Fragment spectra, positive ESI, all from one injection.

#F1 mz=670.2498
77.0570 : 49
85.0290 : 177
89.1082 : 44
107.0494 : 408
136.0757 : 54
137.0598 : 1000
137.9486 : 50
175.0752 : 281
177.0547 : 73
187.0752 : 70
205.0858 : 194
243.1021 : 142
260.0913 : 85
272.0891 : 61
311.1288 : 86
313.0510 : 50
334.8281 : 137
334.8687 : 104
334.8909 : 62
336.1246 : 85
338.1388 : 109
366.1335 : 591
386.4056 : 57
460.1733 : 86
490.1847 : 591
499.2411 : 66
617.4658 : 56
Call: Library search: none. Ranked ion formulas (unconfirmed): C34H40NO13+, score 0.44. Losses from the precursor: C6H12O6 to 490.1847. Small ions: 107.0494 C7H7O+, 85.0290 C4H5O2+. Elutes at 4.0 min.

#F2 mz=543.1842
85.0289 : 46 <C4H5O2+>
137.0603 : 19 <C8H9O2+>
145.0498 : 18 <C6H9O4+>
151.0752 : 16 <C9H11O2+>
161.0595 : 35 <C10H9O2+>
163.0757 : 25 <C10H11O2+>
281.0861 : 51 <C10H17O9+>
287.1289 : 14 <C17H19O4+>
288.1313 : 17
289.1323 : 14
290.0906 : 15 <C17H15NaO3+•>
290.1357 : 20
311.1281 : 35 <C19H19O4+>
312.1306 : 28
314.1475 : 32
315.1516 : 20
316.1512 : 16
331.1541 : 42 <C19H23O5+>
332.1576 : 101
333.1613 : 68
334.1620 : 100
334.8661 : 20
343.1541 : 77 <C20H23O5+>
344.1577 : 56
381.1332 : 31
387.1125 : 37
388.1152 : 51
399.1119 : 21
405.1213 : 17
417.1216 : 31
418.1241 : 25
446.6608 : 40
452.6601 : 26
531.1542 : 32
532.1559 : 31
543.1841 : 1000 <C26H32NaO11+ precursor>
Call: The ion is C26H32NaO11+. This ion alone may not settle the call. Elutes at 4.4 min.

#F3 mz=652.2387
85.0291 : 78 <C4H5O2+>
137.0597 : 167 <C8H9O2+>
145.0648 : 73 <C10H9O+>
201.0544 : 178 <C12H9O3+>
213.0542 : 42 <C13H9O3+>
305.0809 : 276 <C19H13O4+>
307.0964 : 56 <C19H15O4+>
325.1073 : 382 <C19H17O5+>
337.1071 : 1000 <C20H17O5+>
355.1179 : 175 <C20H19O6+>
460.1758 : 181 <C27H26NO6+ (C7H12O6 lost)>
490.1877 : 189 <C28H28NO7+ (C6H10O5 lost)>
652.2422 : 46 <C34H38NO12+ precursor>
Call: Tentative composition C34H38NO12+. Elutes at 4.4 min.

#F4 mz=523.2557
72.0815 : 56 <C4H10N+>
136.0759 : 48 <C8H10NO+>
167.1179 : 81 <C9H15N2O+>
182.0813 : 73 <C9H12NO3+>
187.1230 : 69 <C12H15N2+>
215.1180 : 1000 <C13H15N2O+>
243.1128 : 839 <C14H15N2O2+>
424.1868 : 404 <C23H26N3O5+ (C5H9NO lost)>
Call: Likely formula C28H34N4O6 ([M+H]+, ion C28H35N4O6+). Likely class: Carboxylic acids and derivatives. Elutes at 4.6 min.

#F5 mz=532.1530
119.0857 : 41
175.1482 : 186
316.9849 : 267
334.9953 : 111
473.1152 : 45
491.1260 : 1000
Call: Tentative composition C26H27O12+. What was isolated is the M+1 isotope of that ion. Elutes at 4.6 min.

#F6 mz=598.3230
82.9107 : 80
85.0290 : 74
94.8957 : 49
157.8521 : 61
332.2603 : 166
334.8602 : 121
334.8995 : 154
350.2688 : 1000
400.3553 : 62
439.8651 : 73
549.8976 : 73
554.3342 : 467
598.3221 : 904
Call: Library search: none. Ranked ion formulas (unconfirmed): C30H48NO11+, score 0.33. Losses from the precursor: CO2 to 554.3342. Small ions: 85.0290 C4H5O2+. Elutes at 4.8 min.

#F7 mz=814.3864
69.0344 : 55 <C4H5O+>
85.0290 : 146 <C4H5O2+>
97.0287 : 95 <C5H5O2+>
99.0449 : 47 <C5H7O2+>
109.0288 : 620 <C6H5O2+>
127.0393 : 660 <C6H7O3+>
145.0497 : 73 <C6H9O4+>
169.0495 : 147 <C8H9O4+>
187.0600 : 204 <C8H11O5+>
205.0704 : 362 <C8H13O6+>
276.1984 : 41
276.7487 : 43
310.2167 : 45 <C21H28NO+>
328.2263 : 68 <C21H30NO2+>
346.2384 : 69 <C21H32NO3+>
406.2589 : 1000 <C23H36NO5+>
416.0656 : 50 <C12H18NO15+>
575.7749 : 48
664.7383 : 46
758.6431 : 47
814.3897 : 60 <C39H60NO17+ precursor>
Call: Tentative composition C39H60NO17+. Elutes at 4.8 min.

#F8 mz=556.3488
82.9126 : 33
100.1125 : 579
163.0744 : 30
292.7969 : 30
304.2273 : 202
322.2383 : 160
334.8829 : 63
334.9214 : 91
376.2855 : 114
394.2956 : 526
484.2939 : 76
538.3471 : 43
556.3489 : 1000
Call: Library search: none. No formula scored well. Losses from the precursor: C6H10O5 to 394.2956, C6H12O6 to 376.2855. Small ions: 100.1125 C6H14N+. Elutes at 4.9 min.

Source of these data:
Organism: Althaea officinalis
MS platform: Orbitrap Fusion
Setting: botanical garden, adult live plants
Material: leaf
Title: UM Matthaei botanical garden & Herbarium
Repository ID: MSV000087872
